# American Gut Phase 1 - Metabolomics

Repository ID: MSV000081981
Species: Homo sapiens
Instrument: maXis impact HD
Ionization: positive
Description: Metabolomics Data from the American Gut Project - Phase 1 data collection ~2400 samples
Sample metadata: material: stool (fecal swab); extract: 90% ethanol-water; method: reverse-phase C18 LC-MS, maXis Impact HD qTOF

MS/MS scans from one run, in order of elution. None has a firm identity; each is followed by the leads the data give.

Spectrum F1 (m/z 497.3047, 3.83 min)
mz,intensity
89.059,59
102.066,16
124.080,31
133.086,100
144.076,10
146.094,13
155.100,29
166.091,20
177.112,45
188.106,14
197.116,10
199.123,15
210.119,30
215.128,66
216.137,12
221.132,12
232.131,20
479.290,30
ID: Low-mass fragments fit 144.076 C5H10N3O2+, 89.059 C4H9O2+. Commonly read as 89.059 (polyethylene glycol unit), though other structures fit.

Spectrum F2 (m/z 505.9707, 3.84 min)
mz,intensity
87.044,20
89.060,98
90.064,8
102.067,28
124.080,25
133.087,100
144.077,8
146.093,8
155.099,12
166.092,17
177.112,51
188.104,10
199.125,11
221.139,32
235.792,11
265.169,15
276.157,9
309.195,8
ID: Low-mass fragments fit 89.060 C4H9O2+, 87.044 C4H7O2+. Commonly read as 89.060 (polyethylene glycol unit), though other structures fit.

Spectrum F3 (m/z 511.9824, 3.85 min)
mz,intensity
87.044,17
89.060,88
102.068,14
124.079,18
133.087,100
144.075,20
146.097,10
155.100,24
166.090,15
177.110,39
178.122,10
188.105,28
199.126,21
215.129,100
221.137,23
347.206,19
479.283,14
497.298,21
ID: Low-mass fragments fit 146.097 C10H12N+, 89.060 C4H9O2+, 87.044 C4H7O2+. Commonly read as 89.060 (polyethylene glycol unit), though other structures fit.

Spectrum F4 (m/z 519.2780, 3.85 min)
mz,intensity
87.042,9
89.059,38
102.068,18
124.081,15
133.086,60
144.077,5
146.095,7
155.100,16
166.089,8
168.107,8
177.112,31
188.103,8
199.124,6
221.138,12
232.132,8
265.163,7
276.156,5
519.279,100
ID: Tentative composition C25H43O11+. This scan alone may not settle the call. (p = 0.89).
Fragment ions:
m/z 89.059 C4H9O2+
m/z 221.138 C10H21O5+
m/z 265.163 C12H25O6+
m/z 519.279 C25H43O11+ precursor
Structure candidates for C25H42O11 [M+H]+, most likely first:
O=Cc1ccc(OCCOCCOCCOCCOCCOCCOCCOCCOCCO)cc1 (0.17)
something else (0.83)

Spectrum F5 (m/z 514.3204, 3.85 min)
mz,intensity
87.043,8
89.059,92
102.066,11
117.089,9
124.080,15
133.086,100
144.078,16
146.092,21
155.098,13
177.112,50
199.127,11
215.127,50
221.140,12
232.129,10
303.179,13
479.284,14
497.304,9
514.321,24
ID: C23H48NO11+; most likely C23H44O11 as [M+NH4]+. No structure assigned. (p = 0.89).
Fragment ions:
m/z 87.043 C4H7O2+
m/z 89.059 C4H9O2+
m/z 215.127 C11H19O4+
m/z 221.140 C13H19NO2+•
m/z 479.284 C23H43O10+ (H2O + NH3 lost)
m/z 514.321 C23H48NO11+ precursor
Structure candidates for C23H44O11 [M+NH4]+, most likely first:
O=C(O)CCCCCCCC(=O)OCCOCCOCCOCCOCCOCCOCCO (in silico) (0.18)
something else (0.82)

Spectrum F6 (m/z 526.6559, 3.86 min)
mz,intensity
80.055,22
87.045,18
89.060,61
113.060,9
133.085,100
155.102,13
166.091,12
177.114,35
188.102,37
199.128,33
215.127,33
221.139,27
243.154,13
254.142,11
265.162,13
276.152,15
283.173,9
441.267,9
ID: Low-mass fragments fit 113.060 C6H9O2+, 89.060 C4H9O2+. Commonly read as 89.060 (polyethylene glycol unit), though other structures fit.

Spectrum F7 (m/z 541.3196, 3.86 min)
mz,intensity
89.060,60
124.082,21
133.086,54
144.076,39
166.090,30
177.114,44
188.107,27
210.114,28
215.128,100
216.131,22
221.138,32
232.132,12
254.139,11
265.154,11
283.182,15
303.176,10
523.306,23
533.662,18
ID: Composition C25H49O12+; not identified further. This scan alone may not settle the call.

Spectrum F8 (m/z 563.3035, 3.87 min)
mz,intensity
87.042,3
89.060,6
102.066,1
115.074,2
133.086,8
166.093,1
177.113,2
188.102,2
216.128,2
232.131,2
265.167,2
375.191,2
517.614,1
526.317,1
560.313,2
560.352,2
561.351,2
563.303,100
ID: Composition C25H48NaO12+; not identified further. This ion alone may not settle the call.

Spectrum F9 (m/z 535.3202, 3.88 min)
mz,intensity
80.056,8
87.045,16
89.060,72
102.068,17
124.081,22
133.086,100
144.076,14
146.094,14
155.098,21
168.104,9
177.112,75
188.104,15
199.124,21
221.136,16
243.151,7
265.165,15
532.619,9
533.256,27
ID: Low-mass fragments fit 144.076 C5H10N3O2+, 89.060 C4H9O2+. Commonly read as 89.060 (polyethylene glycol unit), though other structures fit.

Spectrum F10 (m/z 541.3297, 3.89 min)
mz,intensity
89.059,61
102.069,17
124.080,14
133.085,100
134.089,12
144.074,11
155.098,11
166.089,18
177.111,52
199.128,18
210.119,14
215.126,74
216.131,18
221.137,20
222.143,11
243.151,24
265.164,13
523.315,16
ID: Low-mass fragments fit 89.059 C4H9O2+. Commonly read as 89.059 (polyethylene glycol unit), though other structures fit.

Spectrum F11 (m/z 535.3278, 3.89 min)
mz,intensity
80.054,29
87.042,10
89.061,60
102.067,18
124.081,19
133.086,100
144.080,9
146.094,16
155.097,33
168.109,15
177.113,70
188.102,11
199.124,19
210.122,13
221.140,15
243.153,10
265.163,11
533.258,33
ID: Tentative composition C30H47O8+. This scan alone may not settle the call.

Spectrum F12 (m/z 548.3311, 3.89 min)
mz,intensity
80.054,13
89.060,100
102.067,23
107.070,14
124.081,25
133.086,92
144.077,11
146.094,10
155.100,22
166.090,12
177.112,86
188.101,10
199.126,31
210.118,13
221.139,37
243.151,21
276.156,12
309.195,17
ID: Low-mass fragments fit 107.070 C4H11O3+, 89.060 C4H9O2+. Commonly read as 89.060 (polyethylene glycol unit), though other structures fit.

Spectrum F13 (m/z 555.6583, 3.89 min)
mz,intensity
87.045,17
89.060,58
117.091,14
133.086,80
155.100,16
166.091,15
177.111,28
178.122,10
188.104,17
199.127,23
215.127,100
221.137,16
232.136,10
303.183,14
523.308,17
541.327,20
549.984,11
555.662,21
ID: Low-mass fragments fit 117.091 C6H13O2+, 89.060 C4H9O2+. Commonly read as 89.060 (polyethylene glycol unit), though other structures fit.

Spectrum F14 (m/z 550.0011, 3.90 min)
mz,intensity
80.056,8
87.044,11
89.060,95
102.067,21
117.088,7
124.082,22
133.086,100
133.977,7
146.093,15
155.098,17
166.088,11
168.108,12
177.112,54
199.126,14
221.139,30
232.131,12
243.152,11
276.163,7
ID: Low-mass fragments fit 89.060 C4H9O2+, 87.044 C4H7O2+. Commonly read as 89.060 (polyethylene glycol unit), though other structures fit.

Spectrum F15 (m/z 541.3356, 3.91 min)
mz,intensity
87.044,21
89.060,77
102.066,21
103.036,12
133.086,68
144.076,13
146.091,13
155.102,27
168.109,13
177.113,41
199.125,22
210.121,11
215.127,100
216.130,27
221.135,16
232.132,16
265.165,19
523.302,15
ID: Low-mass fragments fit 146.091 C5H12N3O2+, 89.060 C4H9O2+, 87.044 C4H7O2+. Commonly read as 89.060 (polyethylene glycol unit), though other structures fit.
